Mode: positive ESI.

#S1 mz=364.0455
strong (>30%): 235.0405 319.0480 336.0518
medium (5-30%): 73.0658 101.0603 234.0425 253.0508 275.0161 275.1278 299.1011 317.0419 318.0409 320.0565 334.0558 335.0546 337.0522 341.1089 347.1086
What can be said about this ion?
Likely metal adduct ion. Confidence 0.51. tR 185 s.

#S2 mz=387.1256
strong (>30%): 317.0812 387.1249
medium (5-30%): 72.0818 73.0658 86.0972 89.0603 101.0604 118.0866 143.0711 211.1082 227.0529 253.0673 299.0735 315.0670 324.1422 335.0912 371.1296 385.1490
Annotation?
Low-mass fragments fit 143.0711 C7H11O3+, 118.0866 C5H12NO2+, 101.0604 C5H9O2+, 89.0603 C4H9O2+, 86.0972 C5H12N+, 73.0658 C4H9O+, 72.0818 C4H10N+. tR 186 s.

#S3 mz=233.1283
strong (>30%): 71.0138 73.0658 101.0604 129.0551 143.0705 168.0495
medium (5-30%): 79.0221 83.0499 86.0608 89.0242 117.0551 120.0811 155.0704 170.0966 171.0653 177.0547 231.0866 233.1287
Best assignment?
Low-mass fragments fit 170.0966 C12H12N+, 120.0811 C8H10N+, 101.0604 C5H9O2+, 86.0608 C4H8NO+, 83.0499 C5H7O+, 73.0658 C4H9O+, 71.0138 C3H3O2+. Ranked ion formulas (unconfirmed): C13H17N2O2+ (47% of fragment height). tR 186 s.

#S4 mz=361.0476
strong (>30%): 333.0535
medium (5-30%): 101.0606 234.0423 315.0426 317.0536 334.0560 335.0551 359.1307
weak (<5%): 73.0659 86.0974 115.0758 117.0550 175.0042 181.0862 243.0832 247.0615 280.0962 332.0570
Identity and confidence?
Neutral losses: CO to 333.0535. Low-mass fragments fit 101.0606 C5H9O2+. tR 186 s.

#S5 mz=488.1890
strong (>30%): 488.1895 [C23H31NNaO9+ precursor]
medium (5-30%): 234.0736 [C10H13NNaO4+] 248.1022 [C12H17NaO4+•] 261.1232 263.0771 [C10H15O8+] 280.0967 [C15H15NNaO3+] 317.0824 [C20H13O4+] 335.0918 [C20H15O5+] 486.1720
weak (<5%): 115.0756 [C6H11O2+] 211.1448 227.1395 231.0997 [C12H16NaO3+] 257.0993 [C10H18NaO6+] 299.0713 301.1410 [C16H22NaO4+] 429.1313 470.1801 [C23H29NNaO8+]
Which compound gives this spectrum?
Ion C23H31NNaO9+, likely [M+Na]+ of C23H31NO9; structure open. A better scan would help confirm this. Confidence 0.85. tR 186 s.

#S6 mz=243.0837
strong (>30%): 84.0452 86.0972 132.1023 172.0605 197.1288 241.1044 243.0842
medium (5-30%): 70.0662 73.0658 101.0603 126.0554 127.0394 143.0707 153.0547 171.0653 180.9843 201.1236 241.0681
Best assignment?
Low-mass fragments fit 126.0554 C6H8NO2+, 101.0603 C5H9O2+, 73.0658 C4H9O+. tR 187 s.

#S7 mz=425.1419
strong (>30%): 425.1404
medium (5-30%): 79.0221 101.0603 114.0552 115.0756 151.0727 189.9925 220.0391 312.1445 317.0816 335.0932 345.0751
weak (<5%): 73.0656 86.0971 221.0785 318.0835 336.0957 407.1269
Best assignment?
Low-mass fragments fit 114.0552 C5H8NO2+, 101.0603 C5H9O2+, 86.0971 C5H12N+, 73.0656 C4H9O+. tR 187 s.

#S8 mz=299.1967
strong (>30%): 114.0554 [C5H8NO2+] 186.1128 [C9H16NO3+]
medium (5-30%): 70.0662 [C4H8N+] 73.0658 [C4H9O+] 86.0972 [C5H12N+] 101.0604 [C5H9O2+] 164.0703 [C9H10NO2+] 168.1020 [C9H14NO2+] 187.1163 229.0684 282.1237
weak (<5%): 115.0758 [C6H11O2+] 116.0712 130.0656 [C9H8N+] 155.0817 169.0861 [C9H13O3+] 181.0863 [C10H13O3+] 202.9853
Best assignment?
Ion C15H27N2O4+, likely [M+H]+ of C15H26N2O4; structure open. Confidence 0.84. tR 190 s.

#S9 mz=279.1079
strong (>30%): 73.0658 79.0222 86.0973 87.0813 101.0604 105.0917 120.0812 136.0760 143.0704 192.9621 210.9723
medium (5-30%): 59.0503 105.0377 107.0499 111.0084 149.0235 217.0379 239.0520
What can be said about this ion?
Low-mass fragments fit 120.0812 C8H10N+, 105.0917 C5H13O2+, 101.0604 C5H9O2+, 87.0813 C5H11O+, 86.0973 C5H12N+, 73.0658 C4H9O+. tR 192 s.

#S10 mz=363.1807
strong (>30%): 73.0658 [C4H9O+] 218.9802 220.9956 255.1738 [C18H23O+] 271.1692 [C18H23O2+] 281.1537 [C19H21O2+] 299.1646 [C19H23O3+] 317.1756 [C19H25O4+] 327.1597 [C20H23O4+] 345.1704 [C20H25O5+]
medium (5-30%): 101.0606 [C5H9O2+] 143.0706 [C7H11O3+] 191.0591 239.1437 [C17H19O+] 253.1589 [C18H21O+] 300.1676 336.0512 346.1739
Which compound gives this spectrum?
Ion C20H27O6+, likely [M+H]+ of C20H26O6; structure open. Confidence 0.83. tR 192 s.
Ranked candidates for C20H26O6 [M+H]+: Nodosin, C=C1C(=O)C23CC1CC(O)C2C12COC(O)C1C(C)(C)CCC2OC3=O 0.20; other 0.80

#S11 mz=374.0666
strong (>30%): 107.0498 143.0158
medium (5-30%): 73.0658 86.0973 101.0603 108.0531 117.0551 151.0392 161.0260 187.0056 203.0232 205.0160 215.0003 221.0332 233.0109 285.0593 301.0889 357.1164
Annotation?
Low-mass fragments fit 117.0551 C5H9O3+, 107.0498 C7H7O+, 101.0603 C5H9O2+, 86.0973 C5H12N+, 73.0658 C4H9O+. Ranked ion formulas (unconfirmed): C16H17NNaO6S+ (89% of fragment height). tR 194 s.

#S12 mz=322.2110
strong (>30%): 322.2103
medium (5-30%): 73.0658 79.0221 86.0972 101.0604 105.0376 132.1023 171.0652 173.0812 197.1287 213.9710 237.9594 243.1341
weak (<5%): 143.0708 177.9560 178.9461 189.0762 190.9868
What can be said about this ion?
Low-mass fragments fit 143.0708 C7H11O3+, 101.0604 C5H9O2+, 86.0972 C5H12N+, 73.0658 C4H9O+. tR 194 s.

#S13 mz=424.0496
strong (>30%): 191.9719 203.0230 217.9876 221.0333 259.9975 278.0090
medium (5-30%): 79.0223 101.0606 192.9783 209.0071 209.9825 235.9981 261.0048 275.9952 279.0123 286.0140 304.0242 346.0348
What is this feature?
Probably not a sample metabolite as such: iron adduct ion, FeC15H20N4O5S+. Confidence 0.65. tR 195 s.

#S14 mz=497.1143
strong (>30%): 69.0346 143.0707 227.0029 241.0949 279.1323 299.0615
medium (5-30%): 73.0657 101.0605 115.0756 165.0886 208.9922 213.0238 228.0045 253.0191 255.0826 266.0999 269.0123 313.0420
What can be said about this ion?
Low-mass fragments fit 101.0605 C5H9O2+, 73.0657 C4H9O+, 69.0346 C4H5O+. tR 195 s.

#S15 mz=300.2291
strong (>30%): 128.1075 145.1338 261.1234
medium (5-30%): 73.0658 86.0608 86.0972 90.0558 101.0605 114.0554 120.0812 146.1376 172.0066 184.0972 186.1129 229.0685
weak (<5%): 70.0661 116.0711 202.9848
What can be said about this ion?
Low-mass fragments fit 128.1075 C7H14NO+, 120.0812 C8H10N+, 114.0554 C5H8NO2+, 101.0605 C5H9O2+, 90.0558 C3H8NO2+, 86.0972 C5H12N+, 86.0608 C4H8NO+, 73.0658 C4H9O+. tR 196 s.

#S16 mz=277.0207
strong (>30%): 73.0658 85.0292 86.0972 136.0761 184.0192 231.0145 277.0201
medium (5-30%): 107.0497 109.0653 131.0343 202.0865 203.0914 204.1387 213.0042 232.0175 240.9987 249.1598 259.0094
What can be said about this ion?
Low-mass fragments fit 85.0292 C4H5O2+, 73.0658 C4H9O+. tR 196 s.

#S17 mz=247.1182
strong (>30%): 113.0602 [C6H9O2+]
medium (5-30%): 73.0658 [C4H9O+] 85.0656 [C5H9O+] 101.0241 [C4H5O3+] 101.0605 [C5H9O2+] 109.0654 [C7H9O+] 111.0446 [C6H7O2+] 114.0554 117.0551 [C5H9O3+] 120.0813 129.0551 [C6H9O3+] 134.9792 152.9893 157.0500 [C7H9O4+] 173.0642 182.1180 202.0868 231.0865 [C10H15O6+]
What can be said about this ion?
Best ion formula, uncertain: C11H19O6+. Confidence 0.58. tR 197 s.

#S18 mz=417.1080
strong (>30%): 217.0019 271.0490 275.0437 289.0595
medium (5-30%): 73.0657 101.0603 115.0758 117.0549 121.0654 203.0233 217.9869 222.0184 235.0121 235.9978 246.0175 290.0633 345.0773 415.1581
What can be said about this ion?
Low-mass fragments fit 117.0549 C5H9O3+, 115.0758 C6H11O2+, 101.0603 C5H9O2+, 73.0657 C4H9O+. Ranked ion formulas (unconfirmed): C15H21N4O8S+ (96% of fragment height). tR 197 s.

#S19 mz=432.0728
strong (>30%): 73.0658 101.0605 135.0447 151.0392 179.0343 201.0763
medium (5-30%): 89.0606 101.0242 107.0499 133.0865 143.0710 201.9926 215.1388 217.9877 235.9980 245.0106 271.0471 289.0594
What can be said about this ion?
Low-mass fragments fit 143.0710 C7H11O3+, 133.0865 C6H13O3+, 107.0499 C7H7O+, 101.0605 C5H9O2+, 101.0242 C4H5O3+, 89.0606 C4H9O2+, 73.0658 C4H9O+. Ranked ion formulas (unconfirmed): C18H19NNaO8S+ (96% of fragment height). tR 198 s.

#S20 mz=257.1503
strong (>30%): 98.0608 [C5H8NO+] 126.0555 [C6H8NO2+] 211.1444 [C11H19N2O2+]
medium (5-30%): 70.0661 [C4H8N+] 73.0658 [C4H9O+] 81.0344 [C5H5O+] 101.0604 [C5H9O2+] 113.0602 [C6H9O2+] 127.0589 141.0547 [C7H9O3+] 155.0704 [C8H11O3+] 159.0653 [C7H11O4+] 185.0430 186.0764 [C8H12NO4+] 197.0811 [C10H13O4+] 212.1474 229.0971 255.0840
Identity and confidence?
Ion C12H21N2O4+, likely [M+H]+ of C12H20N2O4; structure open. Likely class: Carboxylic acids and derivatives. Confidence 0.83. tR 198 s.
Ranked candidates for C12H20N2O4 [M+H]+: CCC(C)C(NC(=O)CN1CCCC1=O)C(=O)O 0.16; CCC(C)C(NC(=O)C1CCCN1C=O)C(=O)O (in silico) 0.12; other 0.72

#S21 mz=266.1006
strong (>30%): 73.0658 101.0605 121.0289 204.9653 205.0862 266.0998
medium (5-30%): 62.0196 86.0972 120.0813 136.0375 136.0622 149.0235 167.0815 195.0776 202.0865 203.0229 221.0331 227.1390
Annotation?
Neutral losses: CH2O2 + H2O to 202.0865. Low-mass fragments fit 120.0813 C8H10N+, 101.0605 C5H9O2+, 86.0972 C5H12N+, 73.0658 C4H9O+. tR 199 s.

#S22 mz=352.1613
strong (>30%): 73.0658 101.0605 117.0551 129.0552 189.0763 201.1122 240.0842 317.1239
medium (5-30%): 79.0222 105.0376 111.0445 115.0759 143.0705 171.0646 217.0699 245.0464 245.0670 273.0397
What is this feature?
Low-mass fragments fit 129.0552 C6H9O3+, 117.0551 C5H9O3+, 115.0759 C6H11O2+, 111.0445 C6H7O2+, 101.0605 C5H9O2+, 73.0658 C4H9O+. Ranked ion formulas (unconfirmed): C14H26NO9+ (72% of fragment height). tR 199 s.

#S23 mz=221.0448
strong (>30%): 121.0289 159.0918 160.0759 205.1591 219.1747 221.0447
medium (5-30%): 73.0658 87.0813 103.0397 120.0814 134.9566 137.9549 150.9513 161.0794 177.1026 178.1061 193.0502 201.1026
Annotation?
Neutral losses: CO to 193.0502. tR 202 s.

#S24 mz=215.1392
strong (>30%): 101.0605 [C5H9O2+] 197.1289 [C10H17N2O2+]
medium (5-30%): 69.0709 [C5H9+] 73.0658 [C4H9O+] 87.0449 [C4H7O2+] 101.0240 [C4H5O3+] 115.0394 [C5H7O3+] 155.0703 [C8H11O3+] 171.0654 197.0812 198.1322 213.1498 215.1392 [C10H19N2O3+ precursor]
weak (<5%): 83.0864 113.0602 [C6H9O2+] 117.0550 [C5H9O3+] 143.0342 179.1181
Best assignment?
[M+H]+ of C10H18N2O3; a weak lead is Dethiobiotin, CC1NC(=O)NC1CCCCCC(=O)O or something close to it. Confidence 0.62. tR 203 s.
Ranked candidates for C10H18N2O3 [M+H]+: Dethiobiotin, CC1NC(=O)NC1CCCCCC(=O)O 0.25; CC(C)CC1NC(CCC(=O)O)NC1=O 0.04; other 0.71

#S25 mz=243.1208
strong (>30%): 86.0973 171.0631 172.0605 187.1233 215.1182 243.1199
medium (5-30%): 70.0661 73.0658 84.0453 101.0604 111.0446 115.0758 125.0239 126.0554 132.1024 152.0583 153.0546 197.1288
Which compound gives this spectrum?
Neutral losses: C3H9NO2 to 152.0583. Low-mass fragments fit 132.1024 C6H14NO2+, 115.0758 C6H11O2+, 101.0604 C5H9O2+, 86.0973 C5H12N+, 84.0453 C4H6NO+, 73.0658 C4H9O+, 70.0661 C4H8N+. tR 205 s.

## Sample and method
Species: Fusarium fujikuroi
Instrument: Q Exactive
Material: culture extract
Treatment: conditioned medium of R. solanacearum GMI1000 (ralsolamycin producer)
Medium: low-nitrogen ICI medium (6 mM NH4NO3)
Dataset: Fusarium
Tags: Co-Culture 10% ICI 100% ICI
Repository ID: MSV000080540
